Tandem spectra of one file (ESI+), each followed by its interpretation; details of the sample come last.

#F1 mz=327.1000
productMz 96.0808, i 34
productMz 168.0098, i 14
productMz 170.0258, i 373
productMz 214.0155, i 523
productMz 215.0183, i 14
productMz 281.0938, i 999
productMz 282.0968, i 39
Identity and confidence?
Precursor loses CH2O2 to 281.0938. Tentative formulas, best first: C14H19N2O5S+ 0.37. Retention 8.0 min.

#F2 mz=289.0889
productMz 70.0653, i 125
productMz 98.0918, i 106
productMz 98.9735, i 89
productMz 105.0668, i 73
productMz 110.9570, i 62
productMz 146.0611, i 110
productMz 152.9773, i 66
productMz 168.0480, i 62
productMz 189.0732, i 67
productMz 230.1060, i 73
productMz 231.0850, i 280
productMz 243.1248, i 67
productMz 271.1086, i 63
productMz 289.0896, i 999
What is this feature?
By mass alone: 70.0653 C4H8N+. Commonly read as 70.0653 (proline immonium), though other structures fit. Retention 9.4 min.

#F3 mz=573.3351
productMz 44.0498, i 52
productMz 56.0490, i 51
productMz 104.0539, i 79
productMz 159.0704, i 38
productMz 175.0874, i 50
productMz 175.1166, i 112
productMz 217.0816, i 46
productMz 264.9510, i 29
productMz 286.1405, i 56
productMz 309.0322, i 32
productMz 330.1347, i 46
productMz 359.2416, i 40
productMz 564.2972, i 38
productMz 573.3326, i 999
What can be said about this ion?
By mass alone: 56.0490 C3H6N+, 44.0498 C2H6N+. Retention 7.9 min.

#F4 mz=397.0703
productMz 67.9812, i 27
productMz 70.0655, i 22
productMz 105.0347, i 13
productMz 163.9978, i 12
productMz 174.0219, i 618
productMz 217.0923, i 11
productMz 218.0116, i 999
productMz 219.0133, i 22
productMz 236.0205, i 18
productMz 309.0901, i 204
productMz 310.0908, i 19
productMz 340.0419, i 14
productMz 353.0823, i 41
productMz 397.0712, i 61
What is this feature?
Tentative formulas, best first: C16H17N2O8S+ 0.79. Top candidate: [M+H]+ of C16H16N2O8S. If C16H17N2O8S+: main product ions: 309.0901 C14H17N2O4S+, 218.0116 C7H8NO5S+, 174.0219 C6H8NO3S+. Retention 8.7 min.

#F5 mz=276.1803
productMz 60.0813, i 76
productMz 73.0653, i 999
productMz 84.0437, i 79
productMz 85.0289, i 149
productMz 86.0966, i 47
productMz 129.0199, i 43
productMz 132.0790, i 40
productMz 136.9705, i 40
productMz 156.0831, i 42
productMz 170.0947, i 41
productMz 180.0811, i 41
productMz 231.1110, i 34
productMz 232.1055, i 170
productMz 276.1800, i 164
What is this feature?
Composition C13H26NO5+; not identified further. A better scan would help confirm this. Estimated probability 0.95. Retention 7.4 min.
Assigned peaks: 60.0813: C3H10N+ | 73.0653: C4H9O+ | 84.0437: C4H6NO+ | 85.0289: C4H5O2+ | 86.0966: C5H12N+ | 276.1800: precursor

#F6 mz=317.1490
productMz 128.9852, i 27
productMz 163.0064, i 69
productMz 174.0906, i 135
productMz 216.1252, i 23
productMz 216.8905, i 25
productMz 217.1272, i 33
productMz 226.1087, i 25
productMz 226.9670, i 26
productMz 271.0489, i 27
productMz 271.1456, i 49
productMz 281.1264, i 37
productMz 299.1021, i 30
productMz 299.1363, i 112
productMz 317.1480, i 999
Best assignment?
Ion C17H21N2O4+, likely [M+H]+ of C17H20N2O4; structure open. Retention 9.5 min.

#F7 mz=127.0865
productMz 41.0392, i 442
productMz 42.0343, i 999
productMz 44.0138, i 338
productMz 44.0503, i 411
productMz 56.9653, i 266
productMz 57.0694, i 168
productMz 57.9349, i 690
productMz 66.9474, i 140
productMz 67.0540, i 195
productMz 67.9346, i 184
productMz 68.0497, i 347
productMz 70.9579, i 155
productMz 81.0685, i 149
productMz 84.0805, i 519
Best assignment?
Tentative composition C6H11N2O+. This spectrum alone may not be enough to confirm it. Estimated probability 0.82. Retention 8.9 min.
Structure candidates for C6H10N2O [M+H]+, most likely first: 0.08 C=CC1NC(=O)NC1C (in silico) | 0.05 5,6-dimethyl-3,4-dihydro-1H-pyrimidin-2-one, CC1=C(C)NC(=O)NC1 | 0.04 4-ethyl-5,6-dihydro-1H-pyrimidin-2-one, CCC1=NC(=O)NCC1 | 0.03 3,3a,4,5,6,6a-hexahydro-1H-cyclopenta[d]imidazol-2-one, O=C1NC2CCCC2N1 | 0.80 other
Assigned peaks: 41.0392: C3H5+ (loss of C3H6N2O) | 42.0343: C2H4N+ (loss of C4H7NO) | 44.0138: CH2NO+ (loss of C5H9N) | 44.0503: C2H6N+ (loss of C4H5NO) | 57.0694: C4H9+ (loss of C2H2N2O) | 67.0540: C5H7+ (loss of CH4N2O) | 68.0497: C4H6N+ (loss of C2H5NO) | 84.0805: C5H10N+ (loss of HNCO)

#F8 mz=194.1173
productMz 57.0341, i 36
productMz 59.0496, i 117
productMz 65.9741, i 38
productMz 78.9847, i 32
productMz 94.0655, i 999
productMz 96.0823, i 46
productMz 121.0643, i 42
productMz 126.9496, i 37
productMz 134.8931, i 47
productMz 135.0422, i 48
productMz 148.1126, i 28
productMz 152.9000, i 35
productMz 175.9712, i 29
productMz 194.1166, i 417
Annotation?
Tentative composition C11H16NO2+. This spectrum alone may not be enough to confirm it. Estimated probability 0.83. Retention 7.3 min.
Assigned peaks: 59.0496: C3H7O+ | 94.0655: C6H8N+ | 121.0643: C8H9O+ (loss of C3H7NO) | 194.1166: precursor

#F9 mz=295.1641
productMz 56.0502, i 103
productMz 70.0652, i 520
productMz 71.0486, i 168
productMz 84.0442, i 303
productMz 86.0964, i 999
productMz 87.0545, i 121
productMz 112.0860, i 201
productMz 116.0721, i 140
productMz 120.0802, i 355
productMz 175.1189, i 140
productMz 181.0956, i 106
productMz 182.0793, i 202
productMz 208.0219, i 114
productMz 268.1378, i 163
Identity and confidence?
By mass alone: 120.0802 C8H10N+, 112.0860 C5H10N3+, 87.0545 C3H7N2O+, 86.0964 C5H12N+, 84.0442 C4H6NO+, 70.0652 C4H8N+. Commonly read as 120.0802 (phenylalanine immonium), 86.0964 (leucine or isoleucine immonium), 84.0442 (glutamate or glutamine fragment), though other structures fit. Retention 8.8 min.

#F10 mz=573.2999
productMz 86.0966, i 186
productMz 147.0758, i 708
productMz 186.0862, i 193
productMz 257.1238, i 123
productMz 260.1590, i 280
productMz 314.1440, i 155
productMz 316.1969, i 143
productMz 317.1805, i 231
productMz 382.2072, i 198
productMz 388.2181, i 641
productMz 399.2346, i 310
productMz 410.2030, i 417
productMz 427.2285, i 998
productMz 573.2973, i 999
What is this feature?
[M+H]+ of C23H40N8O9; a weak lead is CCC(C)C(NC(=O)CNC(=O)C(N)CCC(N)=O)C(=O)NC(C)C(=O)NCC(=O)NC(CCC(N)=O)C(=O)O or something close to it. Likely class: Polypeptides. Estimated probability 0.51. Retention 7.6 min.
Assigned peaks: 86.0966: C5H12N+ | 147.0758: C5H11N2O3+ | 186.0862: C7H12N3O3+ | 260.1590: C11H22N3O4+ | 316.1969: C13H26N5O4+ | 317.1805: C13H25N4O5+ | 388.2181: C16H30N5O6+ | 410.2030: C18H28N5O6+ | 427.2285: C18H31N6O6+ | 573.2973: precursor

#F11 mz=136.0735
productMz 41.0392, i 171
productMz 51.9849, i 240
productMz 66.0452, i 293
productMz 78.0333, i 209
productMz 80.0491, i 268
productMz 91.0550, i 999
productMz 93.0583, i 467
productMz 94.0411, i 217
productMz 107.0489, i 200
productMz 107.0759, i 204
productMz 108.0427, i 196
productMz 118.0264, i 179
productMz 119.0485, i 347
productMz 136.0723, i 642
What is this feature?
Composition C6H11NNaO+; not identified further. Another ion of the same compound would help confirm this. Retention 8.6 min.

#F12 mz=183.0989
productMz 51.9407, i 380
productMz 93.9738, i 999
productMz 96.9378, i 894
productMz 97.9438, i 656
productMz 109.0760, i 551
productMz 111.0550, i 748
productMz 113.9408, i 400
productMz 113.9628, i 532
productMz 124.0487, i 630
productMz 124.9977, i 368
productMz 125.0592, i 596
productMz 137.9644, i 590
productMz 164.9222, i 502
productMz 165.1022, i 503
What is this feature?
Tentative composition C6H11N6O+. This spectrum alone may not be enough to confirm it. Some main peaks are unassigned, so the spectrum may be mixed. Retention 8.7 min.

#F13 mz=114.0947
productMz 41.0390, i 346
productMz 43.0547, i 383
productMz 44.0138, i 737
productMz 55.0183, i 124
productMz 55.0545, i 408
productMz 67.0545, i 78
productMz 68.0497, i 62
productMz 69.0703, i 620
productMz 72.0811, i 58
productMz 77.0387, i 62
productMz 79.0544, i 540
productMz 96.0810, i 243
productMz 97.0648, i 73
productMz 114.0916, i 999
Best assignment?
No confident match or formula. Retention 8.0 min.

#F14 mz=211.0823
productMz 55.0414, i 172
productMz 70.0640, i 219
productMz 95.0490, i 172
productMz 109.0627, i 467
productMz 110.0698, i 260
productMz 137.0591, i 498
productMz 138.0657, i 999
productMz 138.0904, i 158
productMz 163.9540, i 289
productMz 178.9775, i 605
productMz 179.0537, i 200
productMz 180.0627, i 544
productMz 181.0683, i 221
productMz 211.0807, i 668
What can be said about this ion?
Ion C8H11N4O3+, likely [M+H]+ of C8H10N4O3; structure open. This spectrum alone may not be enough to confirm it. Estimated probability 0.70. Retention 9.4 min.
Structure candidates for C8H10N4O3 [M+H]+, most likely first: 0.12 COn1c(=O)c2c(ncn2C)n(C)c1=O (in silico) | 0.03 1-methoxy-3,8-dimethyl-7H-purine-2,6-dione, COn1c(=O)c2[nH]c(C)nc2n(C)c1=O | 0.03 6-methoxy-1,4-dimethylpyrazolo[4,5-d]pyrimidine-5,7-dione, COn1c(=O)c2c(cnn2C)n(C)c1=O | 0.82 other
Assigned peaks: 70.0640: C4H8N+ | 95.0490: C6H7O+ | 109.0627: C5H7N3+• | 138.0657: C6H8N3O+ (loss of C2H3NO2) | 138.0904: C6H10N4+• | 211.0807: precursor

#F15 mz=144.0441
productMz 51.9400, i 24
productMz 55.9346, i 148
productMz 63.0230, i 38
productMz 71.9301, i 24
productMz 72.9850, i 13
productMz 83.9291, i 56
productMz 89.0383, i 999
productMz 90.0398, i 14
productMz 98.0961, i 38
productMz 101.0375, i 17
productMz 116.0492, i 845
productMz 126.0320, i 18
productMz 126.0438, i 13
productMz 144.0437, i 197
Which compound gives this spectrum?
Ion C9H6NO+, likely [M+H]+ of C9H5NO; structure open. Estimated probability 0.85. Retention 9.2 min.
Assigned peaks: 89.0383: C7H5+ (loss of C2HNO) | 116.0492: C8H6N+ (loss of CO) | 144.0437: precursor

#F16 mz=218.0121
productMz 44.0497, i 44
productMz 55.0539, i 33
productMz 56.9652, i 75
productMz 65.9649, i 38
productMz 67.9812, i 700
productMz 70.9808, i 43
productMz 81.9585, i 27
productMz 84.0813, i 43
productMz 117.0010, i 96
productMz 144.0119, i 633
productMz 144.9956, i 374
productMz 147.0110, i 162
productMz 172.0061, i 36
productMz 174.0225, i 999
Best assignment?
Reads as calcium adduct ion (CaC9H8NO3+). Estimated probability 0.80. Retention 8.7 min.

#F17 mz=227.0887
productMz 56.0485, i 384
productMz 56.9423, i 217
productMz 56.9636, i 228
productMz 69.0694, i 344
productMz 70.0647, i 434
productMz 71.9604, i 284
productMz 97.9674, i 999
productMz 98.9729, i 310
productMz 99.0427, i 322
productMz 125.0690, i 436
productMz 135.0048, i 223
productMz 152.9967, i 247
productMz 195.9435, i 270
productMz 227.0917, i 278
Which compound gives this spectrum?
By mass alone: 70.0647 C4H8N+, 69.0694 C5H9+. Commonly read as 70.0647 (proline immonium), though other structures fit. Retention 7.3 min.

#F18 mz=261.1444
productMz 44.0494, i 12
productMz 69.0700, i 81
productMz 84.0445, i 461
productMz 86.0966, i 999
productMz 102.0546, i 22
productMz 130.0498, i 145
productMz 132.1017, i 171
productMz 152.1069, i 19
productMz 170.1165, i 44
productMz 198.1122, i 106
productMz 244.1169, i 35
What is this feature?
[M+H]+ of C11H20N2O5; a weak lead is 2-[[(4S)-4-amino-4-carboxybutanoyl]amino]hexanoic acid, CCCCC(NC(=O)CCC(N)C(=O)O)C(=O)O or something close to it. Likely class: Carboxylic acids and derivatives. Estimated probability 0.51. Retention 7.5 min.
Structure candidates for C11H20N2O5 [M+H]+, most likely first: 0.30 gamma-Glutamylleucine, CC(C)CC(NC(=O)CCC(N)C(=O)O)C(=O)O | 0.15 gamma-Glu-Ile, CCC(C)C(NC(=O)CCC(N)C(=O)O)C(=O)O | 0.08 2-[[(4S)-4-amino-4-carboxybutanoyl]amino]hexanoic acid, CCCCC(NC(=O)CCC(N)C(=O)O)C(=O)O | 0.47 other
Assigned peaks: 69.0700: C5H9+ | 84.0445: C4H6NO+ | 86.0966: C5H12N+ | 130.0498: C5H8NO3+ | 132.1017: C6H14NO2+ | 170.1165: C9H16NO2+ (loss of C2H5NO3) | 198.1122: C10H16NO3+ (loss of CH5NO2)

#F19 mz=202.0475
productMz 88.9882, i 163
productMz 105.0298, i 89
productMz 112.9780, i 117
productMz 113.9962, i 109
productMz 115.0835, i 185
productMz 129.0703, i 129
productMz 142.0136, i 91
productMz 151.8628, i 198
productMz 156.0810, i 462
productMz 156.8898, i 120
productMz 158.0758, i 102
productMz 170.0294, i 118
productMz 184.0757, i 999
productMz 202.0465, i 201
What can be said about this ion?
By mass alone: 142.0136 C5H4NO4+. Retention 8.6 min.

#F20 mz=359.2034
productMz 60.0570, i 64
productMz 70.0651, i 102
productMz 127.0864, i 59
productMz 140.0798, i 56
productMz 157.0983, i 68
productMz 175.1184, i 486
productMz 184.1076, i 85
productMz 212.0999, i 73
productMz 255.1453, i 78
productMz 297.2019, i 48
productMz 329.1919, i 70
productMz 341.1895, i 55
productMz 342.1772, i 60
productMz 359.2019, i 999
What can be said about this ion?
[M+H]+ of C14H26N6O5; a weak lead is Ser-Pro-Arg, NC(N)=NCCCC(NC(=O)C1CCCN1C(=O)C(N)CO)C(=O)O or something close to it. Likely class: Polypeptides. Estimated probability 0.58. Retention 8.8 min.
Structure candidates for C14H26N6O5 [M+H]+, most likely first: 0.58 Ser-Pro-Arg, NC(N)=NCCCC(NC(=O)C1CCCN1C(=O)C(N)CO)C(=O)O | 0.42 other
Assigned peaks: 70.0651: C4H8N+ | 127.0864: C6H11N2O+ | 175.1184: C6H15N4O2+ | 184.1076: C8H14N3O2+ | 255.1453: C11H19N4O3+ | 297.2019: C13H25N6O2+ (loss of CH2O3) | 329.1919: C13H25N6O4+ (loss of CH2O) | 342.1772: C14H24N5O5+ (loss of NH3) | 359.2019: precursor

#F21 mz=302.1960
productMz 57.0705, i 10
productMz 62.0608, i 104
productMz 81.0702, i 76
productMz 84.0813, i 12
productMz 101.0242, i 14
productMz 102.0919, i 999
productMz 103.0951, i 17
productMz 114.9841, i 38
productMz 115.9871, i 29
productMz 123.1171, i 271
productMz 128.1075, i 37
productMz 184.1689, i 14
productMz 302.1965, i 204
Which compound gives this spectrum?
[M+H]+ of C15H27NO5; best candidate, uncertain: CC1(C)CC(OC(=O)CCC(=O)O)CC(C)(C)N1CCO. Estimated probability 0.65. Retention 7.4 min.
Structure candidates for C15H27NO5 [M+H]+, most likely first: 0.65 CC1(C)CC(OC(=O)CCC(=O)O)CC(C)(C)N1CCO | 0.05 CC1(C)CC(O)CC(C)(C)N1CCOC(=O)CCC(=O)O | 0.04 CCON1C(C)(C)CC(OC(=O)CCC(=O)O)CC1(C)C | 0.03 CC(O)N1C(C)(C)CC(OC(=O)CCC(=O)O)CC1(C)C | 0.23 other
Assigned peaks: 62.0608: C2H8NO+ | 81.0702: C6H9+ | 102.0919: C5H12NO+ | 123.1171: C9H15+ | 302.1965: precursor

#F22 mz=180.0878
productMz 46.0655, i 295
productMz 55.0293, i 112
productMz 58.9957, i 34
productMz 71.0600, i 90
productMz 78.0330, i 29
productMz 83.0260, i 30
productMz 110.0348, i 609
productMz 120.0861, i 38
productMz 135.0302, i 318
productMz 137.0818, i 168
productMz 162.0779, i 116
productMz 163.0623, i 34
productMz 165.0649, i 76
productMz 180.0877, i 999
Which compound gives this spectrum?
[M+H]+ of C7H9N5O; best candidate, uncertain: CN(C)c1nc2nc[nH]c2c(=O)[nH]1. Likely class: Imidazopyrimidines. Estimated probability 0.60. Retention 7.7 min.
Structure candidates for C7H9N5O [M+H]+, most likely first: 0.60 CN(C)c1nc2nc[nH]c2c(=O)[nH]1 | 0.40 other
Assigned peaks: 55.0293: C2H3N2+ | 71.0600: C3H7N2+ | 78.0330: C5H4N+ | 110.0348: C4H4N3O+ (loss of C3H6N2) | 135.0302: C5H3N4O+ (loss of C2H7N) | 137.0818: C6H9N4+ (loss of HNCO) | 162.0779: C7H8N5+ (loss of H2O) | 165.0649: C6H7N5O+• | 180.0877: precursor

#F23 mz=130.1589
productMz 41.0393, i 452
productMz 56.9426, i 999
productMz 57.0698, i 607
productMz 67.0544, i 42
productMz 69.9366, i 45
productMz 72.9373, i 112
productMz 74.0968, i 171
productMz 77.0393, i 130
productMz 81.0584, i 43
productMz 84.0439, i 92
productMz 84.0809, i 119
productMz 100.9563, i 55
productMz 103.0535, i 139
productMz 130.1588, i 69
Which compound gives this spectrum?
Composition C8H20N+; not identified further. May be an in-source fragment. Retention 9.5 min.

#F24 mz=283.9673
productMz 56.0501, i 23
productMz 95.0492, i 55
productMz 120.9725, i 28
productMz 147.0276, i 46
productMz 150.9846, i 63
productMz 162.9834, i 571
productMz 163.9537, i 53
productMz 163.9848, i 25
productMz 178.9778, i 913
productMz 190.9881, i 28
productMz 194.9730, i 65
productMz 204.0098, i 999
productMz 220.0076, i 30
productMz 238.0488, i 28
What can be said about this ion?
Reads as iron adduct ion (FeC9H10NO4S+). Estimated probability 0.55. Retention 9.0 min.

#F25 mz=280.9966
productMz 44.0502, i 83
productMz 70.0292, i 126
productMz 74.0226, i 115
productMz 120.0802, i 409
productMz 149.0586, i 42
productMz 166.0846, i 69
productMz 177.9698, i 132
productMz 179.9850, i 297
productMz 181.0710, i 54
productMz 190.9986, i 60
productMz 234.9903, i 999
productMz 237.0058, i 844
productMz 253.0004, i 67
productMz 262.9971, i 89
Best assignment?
Precursor loses CO2 to 237.0058, CH2O2 to 234.9903. By mass alone: 70.0292 C3H4NO+. Retention 8.4 min.

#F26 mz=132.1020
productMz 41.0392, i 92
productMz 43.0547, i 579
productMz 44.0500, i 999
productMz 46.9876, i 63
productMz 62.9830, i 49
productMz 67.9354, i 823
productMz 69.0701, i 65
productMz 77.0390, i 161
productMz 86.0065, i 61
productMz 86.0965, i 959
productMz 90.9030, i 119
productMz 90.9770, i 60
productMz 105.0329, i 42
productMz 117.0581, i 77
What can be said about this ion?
[M+H]+ of C6H13NO2; a weak lead is Leucine, CC(C)CC(N)C(=O)O or something close to it. Likely class: Carboxylic acids and derivatives. Estimated probability 0.51. Retention 8.4 min.
Structure candidates for C6H13NO2 [M+H]+, most likely first: 0.51 Leucine, CC(C)CC(N)C(=O)O | 0.49 other
Assigned peaks: 41.0392: C3H5+ (loss of C3H9NO2) | 43.0547: C3H7+ (loss of C3H7NO2) | 44.0500: C2H6N+ (loss of C4H8O2) | 69.0701: C5H9+ (loss of CH5NO2) | 86.0965: C5H12N+ (loss of CH2O2)

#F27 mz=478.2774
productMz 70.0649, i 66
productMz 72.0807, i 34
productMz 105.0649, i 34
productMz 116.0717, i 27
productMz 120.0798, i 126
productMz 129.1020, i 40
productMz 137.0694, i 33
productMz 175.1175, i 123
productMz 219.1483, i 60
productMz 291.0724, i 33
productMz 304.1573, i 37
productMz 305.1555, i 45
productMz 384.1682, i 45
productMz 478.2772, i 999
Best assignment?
Tentative composition C22H36N7O5+. Estimated probability 0.66. Retention 9.6 min.
Assigned peaks: 70.0649: C4H8N+ | 72.0807: C4H10N+ | 105.0649: C3H9N2O2+ | 120.0798: C8H10N+ | 129.1020: C6H13N2O+ | 137.0694: C5H7N5+• | 219.1483: C13H19N2O+ | 291.0724: C12H11N4O5+ | 305.1555: C10H21N6O5+ | 478.2772: precursor

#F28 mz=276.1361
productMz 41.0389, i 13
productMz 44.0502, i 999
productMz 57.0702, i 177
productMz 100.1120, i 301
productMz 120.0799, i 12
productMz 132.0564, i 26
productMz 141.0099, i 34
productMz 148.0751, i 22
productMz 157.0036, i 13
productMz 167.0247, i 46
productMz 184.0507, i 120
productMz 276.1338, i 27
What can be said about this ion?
Tentative formulas, best first: C12H23NO4P+ 0.71. Top candidate: [M+H]+ of C12H22NO4P. If C12H23NO4P+: fragment formulas: 100.1120 C6H14N+, 57.0702 C4H9+, 44.0502 C2H6N+. Retention 8.0 min.

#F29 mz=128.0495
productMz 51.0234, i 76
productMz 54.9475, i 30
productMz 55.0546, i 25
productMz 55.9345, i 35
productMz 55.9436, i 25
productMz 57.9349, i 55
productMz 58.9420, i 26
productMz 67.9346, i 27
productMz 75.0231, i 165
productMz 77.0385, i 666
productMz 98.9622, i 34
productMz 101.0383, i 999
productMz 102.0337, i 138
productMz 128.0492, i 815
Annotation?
Ion C9H6N+, likely [M+H]+ of C9H5N; structure open. Estimated probability 0.83. Retention 9.2 min.
Structure candidates for C9H5N [M+H]+, most likely first: 0.07 2,4-diethynylpyridine, C#Cc1ccnc(C#C)c1 | 0.03 3,4-diethynylpyridine, C#Cc1ccncc1C#C | 0.90 other
Assigned peaks: 51.0234: C4H3+ (loss of C5H3N) | 101.0383: C8H5+ (loss of HCN) | 102.0337: C7H4N+ (loss of C2H2) | 128.0492: precursor

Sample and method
Organism: Homo sapiens
MS platform: 6545 Q-TOF LC/MS
Project: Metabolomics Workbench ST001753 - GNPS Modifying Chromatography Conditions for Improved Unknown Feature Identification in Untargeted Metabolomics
